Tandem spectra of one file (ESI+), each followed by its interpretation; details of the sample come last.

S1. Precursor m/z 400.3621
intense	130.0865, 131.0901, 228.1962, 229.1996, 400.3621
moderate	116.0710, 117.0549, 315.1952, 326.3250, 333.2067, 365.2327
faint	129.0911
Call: Best ion formula, uncertain: C23H47N2O3+. The selected precursor is its M+1 isotope peak. (p = 0.73). Elutes at 579 s.

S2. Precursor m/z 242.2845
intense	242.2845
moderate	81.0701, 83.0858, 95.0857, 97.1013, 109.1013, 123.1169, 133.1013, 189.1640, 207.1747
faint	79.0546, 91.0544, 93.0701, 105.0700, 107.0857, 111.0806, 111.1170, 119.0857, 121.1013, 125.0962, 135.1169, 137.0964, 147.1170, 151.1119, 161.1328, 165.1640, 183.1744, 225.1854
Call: Best ion formula, uncertain: C16H36N+. Elutes at 580 s.

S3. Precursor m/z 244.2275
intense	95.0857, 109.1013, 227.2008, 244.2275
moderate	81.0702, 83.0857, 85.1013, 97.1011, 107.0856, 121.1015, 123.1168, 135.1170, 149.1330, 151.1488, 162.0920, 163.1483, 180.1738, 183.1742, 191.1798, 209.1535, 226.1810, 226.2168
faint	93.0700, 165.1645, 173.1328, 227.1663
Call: [M+H]+ of C14H29NO2; probably N-lauroylethanolamine, CCCCCCCCCCCC(=O)NCCO or a near isomer. (p = 0.70). Elutes at 581 s.
Peak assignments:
244.2275 C14H30NO2+ (precursor)
227.2008 C14H27O2+
226.2168 C14H28NO+
191.1798 C14H23+
183.1742 C12H23O+
165.1645 C12H21+
163.1483 C12H19+
151.1488 C11H19+
149.1330 C11H17+
123.1168 C9H15+
121.1015 C9H13+
109.1013 C8H13+
107.0856 C8H11+
97.1011 C7H13+
95.0857 C7H11+
93.0700 C7H9+
85.1013 C6H13+
83.0857 C6H11+
81.0702 C6H9+

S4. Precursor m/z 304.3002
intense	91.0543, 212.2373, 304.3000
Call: Benzododecinium, CCCCCCCCCCCC[N+](C)(C)Cc1ccccc1 or a close isomer (C21H38N, [M]+). (p = 0.97). Elutes at 582 s.
Ranked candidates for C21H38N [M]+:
0.97 Benzododecinium, CCCCCCCCCCCC[N+](C)(C)Cc1ccccc1
0.03 something else
Peak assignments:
304.3000 C21H38N+ (precursor)
212.2373 C14H30N+
91.0543 C7H7+

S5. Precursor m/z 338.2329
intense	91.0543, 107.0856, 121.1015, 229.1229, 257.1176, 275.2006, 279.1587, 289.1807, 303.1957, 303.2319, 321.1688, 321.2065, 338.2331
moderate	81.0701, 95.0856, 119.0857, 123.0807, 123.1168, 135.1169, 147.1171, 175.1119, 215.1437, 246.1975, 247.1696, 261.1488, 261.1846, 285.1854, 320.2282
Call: Likely formula C19H28O4 ([M+NH4]+, ion C19H32NO4+). (p = 0.83). Elutes at 582 s.
Peak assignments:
338.2331 C19H32NO4+ (precursor)
321.2065 C19H29O4+
303.1957 C19H27O3+
289.1807 C18H25O3+
285.1854 C19H25O2+
279.1587 C16H23O4+
275.2006 C18H27O2+
261.1846 C17H25O2+
261.1488 C16H21O3+
247.1696 C16H23O2+
246.1975 C17H26O+•
175.1119 C12H15O+
147.1171 C11H15+
135.1169 C10H15+
123.1168 C9H15+
123.0807 C8H11O+
121.1015 C9H13+
119.0857 C9H11+
107.0856 C8H11+
95.0856 C7H11+
91.0543 C7H7+
81.0701 C6H9+

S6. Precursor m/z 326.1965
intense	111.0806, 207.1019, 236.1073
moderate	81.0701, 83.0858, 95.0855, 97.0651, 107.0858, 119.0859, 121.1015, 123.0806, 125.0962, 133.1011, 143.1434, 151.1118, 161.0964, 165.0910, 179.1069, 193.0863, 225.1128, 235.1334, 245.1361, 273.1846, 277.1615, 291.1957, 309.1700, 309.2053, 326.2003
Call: Likely formula C17H24O5 ([M+NH4]+, ion C17H28NO5+). (p = 0.77). Elutes at 583 s.
Peak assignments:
326.2003 C17H28NO5+ (precursor)
309.1700 C17H25O5+
235.1334 C14H19O3+
225.1128 C12H17O4+
207.1019 C12H15O3+
193.0863 C11H13O3+
179.1069 C11H15O2+
165.0910 C10H13O2+
161.0964 C11H13O+
151.1118 C10H15O+
143.1434 C9H19O+
133.1011 C10H13+
125.0962 C8H13O+
123.0806 C8H11O+
121.1015 C9H13+
119.0859 C9H11+
111.0806 C7H11O+
107.0858 C8H11+
97.0651 C6H9O+
95.0855 C7H11+
83.0858 C6H11+
81.0701 C6H9+

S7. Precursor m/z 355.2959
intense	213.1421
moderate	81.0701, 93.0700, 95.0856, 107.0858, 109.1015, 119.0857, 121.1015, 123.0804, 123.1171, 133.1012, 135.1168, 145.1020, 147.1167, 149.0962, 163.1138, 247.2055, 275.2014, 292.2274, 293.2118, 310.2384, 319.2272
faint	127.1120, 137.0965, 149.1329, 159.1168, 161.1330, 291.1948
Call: Composition C20H39N2O3+; not identified further. A better scan would help confirm this. Some main peaks are unassigned, so the spectrum may be mixed. Elutes at 584 s.

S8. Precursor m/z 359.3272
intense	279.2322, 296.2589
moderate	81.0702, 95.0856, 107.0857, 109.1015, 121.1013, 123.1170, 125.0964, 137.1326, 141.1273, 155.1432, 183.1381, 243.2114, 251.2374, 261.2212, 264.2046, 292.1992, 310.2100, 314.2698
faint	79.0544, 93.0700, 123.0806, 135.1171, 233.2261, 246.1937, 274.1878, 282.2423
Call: Best ion formula, uncertain: C20H43N2O3+. (p = 0.63). Elutes at 584 s.
Peak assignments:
314.2698 C18H36NO3+
296.2589 C18H34NO2+
282.2423 C17H32NO2+
251.2374 C17H31O+
233.2261 C17H29+
183.1381 C11H19O2+
155.1432 C10H19O+
141.1273 C9H17O+
137.1326 C10H17+
135.1171 C10H15+
125.0964 C8H13O+
123.1170 C9H15+
123.0806 C8H11O+
121.1013 C9H13+
109.1015 C8H13+
107.0857 C8H11+
95.0856 C7H11+
93.0700 C7H9+
81.0702 C6H9+
79.0544 C6H7+

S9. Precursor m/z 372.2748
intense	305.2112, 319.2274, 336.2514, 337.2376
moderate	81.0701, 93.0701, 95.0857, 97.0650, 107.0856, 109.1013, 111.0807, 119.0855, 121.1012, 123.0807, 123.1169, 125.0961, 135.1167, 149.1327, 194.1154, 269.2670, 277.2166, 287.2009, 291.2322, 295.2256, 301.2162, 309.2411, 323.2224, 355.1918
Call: Likely formula C20H34O5 ([M+NH4]+, ion C20H38NO5+). (p = 0.92). Elutes at 588 s.
Peak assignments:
337.2376 C20H33O4+
323.2224 C19H31O4+
319.2274 C20H31O3+
305.2112 C19H29O3+
301.2162 C20H29O2+
291.2322 C19H31O2+
287.2009 C19H27O2+
277.2166 C18H29O2+
149.1327 C11H17+
135.1167 C10H15+
125.0961 C8H13O+
123.1169 C9H15+
123.0807 C8H11O+
121.1012 C9H13+
119.0855 C9H11+
111.0807 C7H11O+
109.1013 C8H13+
107.0856 C8H11+
97.0650 C6H9O+
95.0857 C7H11+
93.0701 C7H9+
81.0701 C6H9+

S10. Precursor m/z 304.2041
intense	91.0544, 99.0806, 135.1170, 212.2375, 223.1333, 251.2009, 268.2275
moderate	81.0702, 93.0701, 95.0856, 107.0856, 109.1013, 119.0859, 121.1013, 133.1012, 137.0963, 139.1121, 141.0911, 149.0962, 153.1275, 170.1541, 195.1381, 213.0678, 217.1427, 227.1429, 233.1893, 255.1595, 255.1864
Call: Neutral losses: HCl to 268.2275. By mass alone: 170.1541 C10H20NO+, 153.1275 C10H17O+, 141.0911 C8H13O2+, 139.1121 C9H15O+, 137.0963 C9H13O+, 135.1170 C10H15+, 133.1012 C10H13+, 121.1013 C9H13+, 119.0859 C9H11+, 109.1013 C8H13+, 107.0856 C8H11+, 99.0806 C6H11O+, 95.0856 C7H11+, 93.0701 C7H9+, 91.0544 C7H7+, 81.0702 C6H9+. Possible markers: 91.0544 (benzyl or tropylium). Ranked ion formulas (unconfirmed): C15H31NO3P+ 0.38. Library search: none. Elutes at 589 s.

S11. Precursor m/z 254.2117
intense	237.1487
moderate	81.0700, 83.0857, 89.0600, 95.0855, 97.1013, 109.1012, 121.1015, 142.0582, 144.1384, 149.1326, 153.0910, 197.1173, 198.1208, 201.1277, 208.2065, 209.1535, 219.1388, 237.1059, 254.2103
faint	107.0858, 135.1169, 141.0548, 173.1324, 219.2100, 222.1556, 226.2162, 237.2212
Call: Composition C15H28NO2+; not identified further. Some main peaks are unassigned, so the spectrum may be mixed. Elutes at 592 s.

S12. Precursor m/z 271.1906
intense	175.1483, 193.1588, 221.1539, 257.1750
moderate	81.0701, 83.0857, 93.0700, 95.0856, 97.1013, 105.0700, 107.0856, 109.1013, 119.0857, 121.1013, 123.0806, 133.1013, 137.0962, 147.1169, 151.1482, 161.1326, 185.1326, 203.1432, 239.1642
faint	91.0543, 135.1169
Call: Tentatively the lipid FA 14:2;O2 methyl ester (C15H26O4, [M+H]+). (p = 0.55). Elutes at 592 s.
Peak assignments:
257.1750 C14H25O4+
239.1642 C14H23O3+
221.1539 C14H21O2+
203.1432 C14H19O+
193.1588 C13H21O+
185.1326 C14H17+
175.1483 C13H19+
161.1326 C12H17+
151.1482 C11H19+
147.1169 C11H15+
137.0962 C9H13O+
135.1169 C10H15+
133.1013 C10H13+
123.0806 C8H11O+
121.1013 C9H13+
119.0857 C9H11+
109.1013 C8H13+
107.0856 C8H11+
105.0700 C8H9+
97.1013 C7H13+
95.0856 C7H11+
93.0700 C7H9+
91.0543 C7H7+
83.0857 C6H11+
81.0701 C6H9+

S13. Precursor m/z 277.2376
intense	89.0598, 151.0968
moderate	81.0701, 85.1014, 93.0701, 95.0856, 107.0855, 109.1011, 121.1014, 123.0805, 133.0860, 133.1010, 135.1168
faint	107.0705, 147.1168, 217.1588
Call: Tentatively 2-[2-(2-nonoxyethoxy)ethoxy]ethanol, CCCCCCCCCOCCOCCOCCO (C15H32O4, [M+H]+). (p = 0.63). Elutes at 594 s.
Ranked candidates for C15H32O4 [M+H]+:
0.63 2-[2-(2-nonoxyethoxy)ethoxy]ethanol, CCCCCCCCCOCCOCCOCCO
0.37 something else
Peak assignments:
151.0968 C6H15O4+
147.1168 C11H15+
135.1168 C10H15+
133.1010 C10H13+
123.0805 C8H11O+
121.1014 C9H13+
109.1011 C8H13+
107.0855 C8H11+
107.0705 C4H11O3+
95.0856 C7H11+
93.0701 C7H9+
85.1014 C6H13+
81.0701 C6H9+

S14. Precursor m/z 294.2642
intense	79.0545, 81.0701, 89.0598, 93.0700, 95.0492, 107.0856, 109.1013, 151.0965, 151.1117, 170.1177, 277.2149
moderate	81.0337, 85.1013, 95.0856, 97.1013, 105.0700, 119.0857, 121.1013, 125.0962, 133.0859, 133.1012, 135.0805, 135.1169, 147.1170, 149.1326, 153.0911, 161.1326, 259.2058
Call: Composition C15H36NO4+; not identified further. (p = 0.98). Elutes at 595 s.
Peak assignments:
161.1326 C12H17+
151.1117 C10H15O+
151.0965 C6H15O4+
149.1326 C11H17+
147.1170 C11H15+
135.1169 C10H15+
133.1012 C10H13+
125.0962 C8H13O+
121.1013 C9H13+
119.0857 C9H11+
109.1013 C8H13+
107.0856 C8H11+
105.0700 C8H9+
97.1013 C7H13+
95.0856 C7H11+
95.0492 C6H7O+
93.0700 C7H9+
85.1013 C6H13+
81.0701 C6H9+
81.0337 C5H5O+
79.0545 C6H7+

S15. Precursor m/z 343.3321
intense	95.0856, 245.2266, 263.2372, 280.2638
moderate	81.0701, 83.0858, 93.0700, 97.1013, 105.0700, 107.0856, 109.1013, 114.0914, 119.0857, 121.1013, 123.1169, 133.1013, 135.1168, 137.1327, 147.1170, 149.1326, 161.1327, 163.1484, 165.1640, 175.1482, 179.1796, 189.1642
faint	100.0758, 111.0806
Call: By mass alone: 165.1640 C12H21+, 137.1327 C10H17+, 135.1168 C10H15+, 133.1013 C10H13+, 123.1169 C9H15+, 121.1013 C9H13+, 119.0857 C9H11+, 114.0914 C6H12NO+, 109.1013 C8H13+, 107.0856 C8H11+, 105.0700 C8H9+, 97.1013 C7H13+, 95.0856 C7H11+, 93.0700 C7H9+, 83.0858 C6H11+, 81.0701 C6H9+. Ranked ion formulas (unconfirmed): C20H43N2O2+ 0.44. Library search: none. Elutes at 597 s.

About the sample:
Source given for the study: Ocean Environmental Samples
MS platform: Q Exactive
Sample: method: Q Exactive LC-MS
Title: 220420 PlumesBlooms EnvMetabOrbi
Tags: Ocean
